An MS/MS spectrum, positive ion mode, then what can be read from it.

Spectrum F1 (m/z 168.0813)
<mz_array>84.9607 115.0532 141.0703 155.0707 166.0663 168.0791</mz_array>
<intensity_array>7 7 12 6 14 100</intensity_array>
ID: Best ion formula, uncertain: C12H10N+. RT 114 s.

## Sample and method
Source given for the study: food metagenome
Instrument: maXis
Preparation in this study: Standard ethanol extraction of food; C18 reversed-phase UHPLC; Bruker maXis Impact qTOF, positive polarity LC-MS/MS.
Method: C18 UHPLC, positive mode, maXis Impact
Material: Stehly Buffalo Jerkey (Black pepper)
Extract: ethanol
Dataset: GFOP - Food - plate25 complex mixed
MassIVE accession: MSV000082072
